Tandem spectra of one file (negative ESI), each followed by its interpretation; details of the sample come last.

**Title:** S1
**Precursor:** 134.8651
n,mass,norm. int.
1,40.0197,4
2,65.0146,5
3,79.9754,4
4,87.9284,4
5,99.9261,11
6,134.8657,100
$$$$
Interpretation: Reads as inorganic or metal-containing ion. The spectrum may be mixed. It comes off at 0.2 min. Energy setting: 77.

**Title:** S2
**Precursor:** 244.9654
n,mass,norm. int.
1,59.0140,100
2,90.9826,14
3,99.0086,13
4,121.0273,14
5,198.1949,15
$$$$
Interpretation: No confident match or formula. It comes off at 5.8 min. Energy setting: 77.

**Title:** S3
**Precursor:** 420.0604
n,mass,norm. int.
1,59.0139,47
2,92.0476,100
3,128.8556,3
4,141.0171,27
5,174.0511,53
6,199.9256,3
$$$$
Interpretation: Formula candidates: C20H14F3NO4P- (score 0.89, explains 90%). The first would be C20H15F3NO4P as [M-H]-. It comes off at 9.0 min. Energy setting: 77.

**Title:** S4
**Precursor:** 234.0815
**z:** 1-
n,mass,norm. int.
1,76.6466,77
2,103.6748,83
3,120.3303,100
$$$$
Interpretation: Ion formula C8H13N2O6-; adduct and structure open. What was isolated is the M+1 isotope of that ion. It comes off at 12.4 min. Energy setting: 77.

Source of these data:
Mass spectrometer: Thermo Orbitrap Exploris 240
Run type: pooled QC
This injection: material: Bacterial cells
Title: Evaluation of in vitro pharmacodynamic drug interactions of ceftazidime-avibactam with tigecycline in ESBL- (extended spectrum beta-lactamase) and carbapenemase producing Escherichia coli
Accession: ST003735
